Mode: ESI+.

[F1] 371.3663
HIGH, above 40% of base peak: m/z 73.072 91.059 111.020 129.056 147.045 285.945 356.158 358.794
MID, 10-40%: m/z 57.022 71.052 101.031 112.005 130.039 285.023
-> Formula: undetermined. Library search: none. tR 2582 s.

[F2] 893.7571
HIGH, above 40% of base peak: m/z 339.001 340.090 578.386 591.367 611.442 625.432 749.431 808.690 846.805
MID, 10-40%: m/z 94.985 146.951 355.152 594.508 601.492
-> Tentative composition C56H102NaO6+. A better scan would help confirm this. tR 2585 s.

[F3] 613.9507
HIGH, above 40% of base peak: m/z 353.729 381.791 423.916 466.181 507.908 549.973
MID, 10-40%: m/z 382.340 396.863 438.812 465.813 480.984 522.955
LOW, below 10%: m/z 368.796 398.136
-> Likely inorganic or metal-containing ion. Estimated probability 0.65. tR 2585 s.

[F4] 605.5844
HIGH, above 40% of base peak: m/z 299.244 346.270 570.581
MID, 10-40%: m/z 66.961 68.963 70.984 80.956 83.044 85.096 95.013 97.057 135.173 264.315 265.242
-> Formula: undetermined. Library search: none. tR 2585 s.

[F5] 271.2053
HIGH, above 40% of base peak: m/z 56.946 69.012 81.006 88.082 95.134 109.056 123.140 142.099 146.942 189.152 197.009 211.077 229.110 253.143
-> Formula: undetermined. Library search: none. tR 2586 s.

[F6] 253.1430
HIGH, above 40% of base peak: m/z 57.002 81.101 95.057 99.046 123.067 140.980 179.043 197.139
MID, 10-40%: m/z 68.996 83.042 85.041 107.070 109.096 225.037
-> Formula: undetermined. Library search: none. tR 2586 s.

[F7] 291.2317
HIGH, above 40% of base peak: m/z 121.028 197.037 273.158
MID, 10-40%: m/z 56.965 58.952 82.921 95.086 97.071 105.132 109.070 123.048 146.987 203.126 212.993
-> Tentative composition C19H31O2+. Some main peaks are unassigned, so the spectrum may be mixed. tR 2587 s.

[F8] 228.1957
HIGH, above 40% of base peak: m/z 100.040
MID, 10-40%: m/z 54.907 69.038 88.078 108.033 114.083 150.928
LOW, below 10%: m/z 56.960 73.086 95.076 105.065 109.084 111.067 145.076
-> Tentative composition C13H26NO2+. tR 2587 s.

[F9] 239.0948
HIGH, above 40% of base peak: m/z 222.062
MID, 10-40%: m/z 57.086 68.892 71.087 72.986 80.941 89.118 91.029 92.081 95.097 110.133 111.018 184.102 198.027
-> Formula: undetermined. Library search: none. tR 2587 s.

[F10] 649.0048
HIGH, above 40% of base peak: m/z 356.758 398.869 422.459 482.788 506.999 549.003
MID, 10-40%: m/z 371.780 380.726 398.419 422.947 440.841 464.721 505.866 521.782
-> Likely inorganic or metal-containing ion. Estimated probability 0.65. tR 2589 s.

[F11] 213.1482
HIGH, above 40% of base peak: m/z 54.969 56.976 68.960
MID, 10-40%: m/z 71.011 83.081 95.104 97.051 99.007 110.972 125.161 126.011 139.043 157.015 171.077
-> Formula: undetermined. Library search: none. tR 2589 s.

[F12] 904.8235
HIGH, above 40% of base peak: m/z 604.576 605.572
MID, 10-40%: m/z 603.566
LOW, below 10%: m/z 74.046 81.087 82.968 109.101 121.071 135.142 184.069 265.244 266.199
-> Tentative composition C57H108NO6+. Likely class: Glycerolipids. The selected precursor is its M+2 isotope peak. Estimated probability 0.85. tR 2590 s.

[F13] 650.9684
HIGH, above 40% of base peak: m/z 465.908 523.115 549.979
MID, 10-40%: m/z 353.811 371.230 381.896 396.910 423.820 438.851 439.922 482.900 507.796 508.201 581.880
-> Likely inorganic or metal-containing ion. Estimated probability 0.65. tR 2590 s.

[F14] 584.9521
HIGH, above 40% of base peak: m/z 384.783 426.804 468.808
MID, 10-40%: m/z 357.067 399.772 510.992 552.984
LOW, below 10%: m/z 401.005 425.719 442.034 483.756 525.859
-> Likely inorganic or metal-containing ion. Estimated probability 0.65. tR 2590 s.

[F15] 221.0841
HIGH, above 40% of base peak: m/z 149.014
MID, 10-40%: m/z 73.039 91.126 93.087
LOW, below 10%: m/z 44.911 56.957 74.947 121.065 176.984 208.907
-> Formula: undetermined. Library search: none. tR 2590 s.

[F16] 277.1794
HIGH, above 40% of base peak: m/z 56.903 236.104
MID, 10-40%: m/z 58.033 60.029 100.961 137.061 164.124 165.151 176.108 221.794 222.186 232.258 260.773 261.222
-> Formula: undetermined. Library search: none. tR 2591 s.

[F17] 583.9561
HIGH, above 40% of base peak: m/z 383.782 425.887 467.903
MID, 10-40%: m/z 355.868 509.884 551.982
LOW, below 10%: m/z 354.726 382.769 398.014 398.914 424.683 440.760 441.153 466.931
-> Likely inorganic or metal-containing ion. Estimated probability 0.65. tR 2591 s.

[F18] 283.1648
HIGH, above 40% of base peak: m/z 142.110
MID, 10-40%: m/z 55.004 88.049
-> Tentative composition C14H23N2O4+. A better scan would help confirm this. Estimated probability 0.71. tR 2591 s.
Candidates for C7H11NO2 [2M+H]+, with the chance of each: 1-morpholin-4-ylprop-2-en-1-one, C=CC(=O)N1CCOCC1 (24%); something else (76%)

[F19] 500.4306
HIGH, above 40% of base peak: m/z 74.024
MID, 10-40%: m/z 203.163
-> Tentative composition C29H58NO5+. Estimated probability 0.70. tR 2592 s.
Peaks: 203.163 C11H23O3+; 74.024 C2H4NO2+

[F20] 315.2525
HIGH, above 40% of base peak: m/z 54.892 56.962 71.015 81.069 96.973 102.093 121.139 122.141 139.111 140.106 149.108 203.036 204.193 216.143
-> Formula: undetermined. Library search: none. tR 2592 s.

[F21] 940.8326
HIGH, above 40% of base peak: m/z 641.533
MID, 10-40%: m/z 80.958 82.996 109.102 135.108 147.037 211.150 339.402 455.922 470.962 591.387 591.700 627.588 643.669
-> Tentative composition C60H110NO6+. Some main peaks are unassigned, so the spectrum may be mixed. tR 2593 s.

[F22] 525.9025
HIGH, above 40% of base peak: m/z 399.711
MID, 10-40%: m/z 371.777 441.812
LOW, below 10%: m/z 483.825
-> Likely inorganic or metal-containing ion. Estimated probability 0.65. tR 2593 s.

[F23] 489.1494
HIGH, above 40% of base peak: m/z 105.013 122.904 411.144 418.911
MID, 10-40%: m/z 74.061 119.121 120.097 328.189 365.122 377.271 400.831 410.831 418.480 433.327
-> Formula: undetermined. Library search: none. tR 2595 s.

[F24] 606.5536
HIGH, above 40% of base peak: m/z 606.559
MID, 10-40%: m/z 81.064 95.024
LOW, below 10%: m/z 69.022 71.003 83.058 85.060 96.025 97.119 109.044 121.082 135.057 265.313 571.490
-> Formula: undetermined. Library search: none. tR 2598 s.

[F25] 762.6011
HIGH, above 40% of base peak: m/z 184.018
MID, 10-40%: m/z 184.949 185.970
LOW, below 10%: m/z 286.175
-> Tentative composition C42H85NO8P+. Some main peaks are unassigned, so the spectrum may be mixed. tR 2599 s.

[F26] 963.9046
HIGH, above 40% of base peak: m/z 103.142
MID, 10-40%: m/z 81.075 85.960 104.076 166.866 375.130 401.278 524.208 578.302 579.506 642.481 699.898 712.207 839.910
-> Tentative composition C60H119N2O6+. This ion alone may not settle the call. Some main peaks are unassigned, so the spectrum may be mixed. tR 2601 s.

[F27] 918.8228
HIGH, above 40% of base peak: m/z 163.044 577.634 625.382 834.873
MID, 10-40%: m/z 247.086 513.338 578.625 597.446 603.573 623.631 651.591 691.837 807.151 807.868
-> Formula: undetermined. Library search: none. tR 2601 s.

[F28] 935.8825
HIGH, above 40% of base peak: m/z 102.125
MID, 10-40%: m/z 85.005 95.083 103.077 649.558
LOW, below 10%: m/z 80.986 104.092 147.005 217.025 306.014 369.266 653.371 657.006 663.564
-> Tentative composition C59H116NO6+. The selected precursor is its M+1 isotope peak. tR 2602 s.

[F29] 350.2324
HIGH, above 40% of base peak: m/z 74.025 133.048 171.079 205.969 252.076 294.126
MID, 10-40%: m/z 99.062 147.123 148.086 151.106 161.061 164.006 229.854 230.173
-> Tentative composition C20H32NO4+. Some main peaks are unassigned, so the spectrum may be mixed. tR 2605 s.

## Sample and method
Organism: Homo sapiens
MS platform: Orbitrap Eclipse
Method: MS/MS in quadrupole linear ion trap
Material: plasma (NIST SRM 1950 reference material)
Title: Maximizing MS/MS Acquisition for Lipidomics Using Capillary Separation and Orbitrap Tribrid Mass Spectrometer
Tags: lipidomics, nanoLC, tribrid instrument
MassIVE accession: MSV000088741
